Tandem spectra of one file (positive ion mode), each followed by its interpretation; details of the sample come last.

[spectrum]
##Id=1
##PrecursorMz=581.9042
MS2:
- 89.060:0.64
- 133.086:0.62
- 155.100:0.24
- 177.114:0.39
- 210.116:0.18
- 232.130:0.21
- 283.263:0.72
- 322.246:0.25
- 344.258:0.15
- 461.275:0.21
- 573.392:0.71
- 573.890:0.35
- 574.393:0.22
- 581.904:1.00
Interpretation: Fragments with one fitting formula: 133.086 C6H13O3+, 89.060 C4H9O2+. Retention time: 7.4 min.

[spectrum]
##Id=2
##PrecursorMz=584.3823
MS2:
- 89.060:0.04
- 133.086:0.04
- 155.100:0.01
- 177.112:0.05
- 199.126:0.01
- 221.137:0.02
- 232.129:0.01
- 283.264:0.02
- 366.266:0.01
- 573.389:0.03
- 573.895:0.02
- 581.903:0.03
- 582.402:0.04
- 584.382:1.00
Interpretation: Fragments with one fitting formula: 133.086 C6H13O3+. Retention time: 7.4 min.

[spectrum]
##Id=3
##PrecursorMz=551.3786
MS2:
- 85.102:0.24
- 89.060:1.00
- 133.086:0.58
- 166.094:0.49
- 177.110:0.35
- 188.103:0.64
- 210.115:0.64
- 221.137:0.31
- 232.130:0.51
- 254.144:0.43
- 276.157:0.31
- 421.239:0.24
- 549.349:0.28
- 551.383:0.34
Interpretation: Fragments with one fitting formula: 133.086 C6H13O3+, 89.060 C4H9O2+. Retention time: 7.4 min.

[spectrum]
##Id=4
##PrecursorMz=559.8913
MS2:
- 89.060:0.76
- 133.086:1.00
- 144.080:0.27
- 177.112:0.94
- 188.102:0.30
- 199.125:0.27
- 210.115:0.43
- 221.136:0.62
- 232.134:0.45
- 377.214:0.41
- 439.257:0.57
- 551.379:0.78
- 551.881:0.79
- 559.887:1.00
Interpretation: Fragments with one fitting formula: 89.060 C4H9O2+. Retention time: 7.4 min.

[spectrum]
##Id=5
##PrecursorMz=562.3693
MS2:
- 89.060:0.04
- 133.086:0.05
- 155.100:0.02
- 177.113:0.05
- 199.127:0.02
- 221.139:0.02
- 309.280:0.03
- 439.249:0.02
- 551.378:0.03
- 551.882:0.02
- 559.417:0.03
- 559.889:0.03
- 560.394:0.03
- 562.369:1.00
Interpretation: Fragments with one fitting formula: 89.060 C4H9O2+. Retention time: 7.5 min.

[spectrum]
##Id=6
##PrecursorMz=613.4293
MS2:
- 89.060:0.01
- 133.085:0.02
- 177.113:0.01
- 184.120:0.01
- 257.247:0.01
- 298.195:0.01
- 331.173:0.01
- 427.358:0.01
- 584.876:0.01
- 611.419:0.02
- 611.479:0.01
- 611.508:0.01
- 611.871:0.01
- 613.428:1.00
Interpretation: Best ion formula, uncertain: C32H62NaO9+. This scan alone may not settle the call. Retention time: 7.5 min.

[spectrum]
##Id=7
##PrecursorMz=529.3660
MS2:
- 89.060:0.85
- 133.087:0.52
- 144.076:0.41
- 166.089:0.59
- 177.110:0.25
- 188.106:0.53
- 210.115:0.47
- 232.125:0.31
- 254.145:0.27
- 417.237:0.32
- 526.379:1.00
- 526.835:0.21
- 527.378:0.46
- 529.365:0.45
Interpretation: Fragments with one fitting formula: 144.076 C5H10N3O2+, 89.060 C4H9O2+. Retention time: 7.5 min.

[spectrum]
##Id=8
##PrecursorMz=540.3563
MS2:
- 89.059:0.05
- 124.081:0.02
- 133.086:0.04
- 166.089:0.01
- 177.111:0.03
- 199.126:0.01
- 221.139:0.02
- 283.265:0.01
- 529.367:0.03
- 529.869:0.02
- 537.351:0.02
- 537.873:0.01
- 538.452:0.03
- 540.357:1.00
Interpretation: Fragments with one fitting formula: 133.086 C6H13O3+, 89.059 C4H9O2+. Retention time: 7.5 min.

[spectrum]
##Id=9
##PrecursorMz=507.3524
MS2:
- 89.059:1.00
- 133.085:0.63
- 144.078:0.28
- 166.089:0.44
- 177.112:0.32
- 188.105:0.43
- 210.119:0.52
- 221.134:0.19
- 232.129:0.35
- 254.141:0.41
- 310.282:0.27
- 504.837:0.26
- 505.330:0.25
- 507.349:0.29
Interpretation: Fragments with one fitting formula: 89.059 C4H9O2+. Retention time: 7.5 min.

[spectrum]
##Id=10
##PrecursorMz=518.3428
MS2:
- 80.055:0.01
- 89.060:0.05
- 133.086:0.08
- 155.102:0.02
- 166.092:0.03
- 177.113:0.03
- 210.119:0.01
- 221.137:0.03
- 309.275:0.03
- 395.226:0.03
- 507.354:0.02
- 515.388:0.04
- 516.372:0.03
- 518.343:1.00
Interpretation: Fragments with one fitting formula: 133.086 C6H13O3+, 89.060 C4H9O2+. Retention time: 7.5 min.

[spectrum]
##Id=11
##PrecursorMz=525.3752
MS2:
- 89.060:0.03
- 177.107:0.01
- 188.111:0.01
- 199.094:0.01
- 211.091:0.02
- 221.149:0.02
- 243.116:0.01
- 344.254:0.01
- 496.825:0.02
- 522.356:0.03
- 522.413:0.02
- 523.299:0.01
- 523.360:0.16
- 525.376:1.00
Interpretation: The ion is C28H54NaO7+. This scan alone may not settle the call. Retention time: 7.5 min.

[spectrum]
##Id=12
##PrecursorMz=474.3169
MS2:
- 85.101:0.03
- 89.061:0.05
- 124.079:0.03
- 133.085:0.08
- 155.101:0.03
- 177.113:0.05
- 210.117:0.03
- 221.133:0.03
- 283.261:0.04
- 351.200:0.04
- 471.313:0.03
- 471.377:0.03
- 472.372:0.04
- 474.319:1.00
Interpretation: Fragments with one fitting formula: 85.101 C6H13+. Retention time: 7.5 min.

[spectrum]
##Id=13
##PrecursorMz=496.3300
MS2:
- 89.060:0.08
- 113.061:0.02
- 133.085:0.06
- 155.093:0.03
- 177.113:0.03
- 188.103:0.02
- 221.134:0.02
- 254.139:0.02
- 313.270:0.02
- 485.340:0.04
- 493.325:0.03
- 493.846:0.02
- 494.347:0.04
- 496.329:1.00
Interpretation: Fragments with one fitting formula: 89.060 C4H9O2+. Retention time: 7.5 min.

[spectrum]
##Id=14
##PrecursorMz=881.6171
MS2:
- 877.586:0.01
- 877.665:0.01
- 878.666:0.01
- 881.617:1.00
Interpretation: Best ion formula, uncertain: C44H90NaO15+. Another ion of the same compound would help confirm this. Retention time: 7.5 min.

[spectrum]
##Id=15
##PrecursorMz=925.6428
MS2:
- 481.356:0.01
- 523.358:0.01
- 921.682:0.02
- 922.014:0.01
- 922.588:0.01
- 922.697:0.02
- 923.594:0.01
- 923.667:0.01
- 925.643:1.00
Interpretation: Best ion formula, uncertain: C46H94NaO16+. Another ion of the same compound would help confirm this. Retention time: 7.5 min.
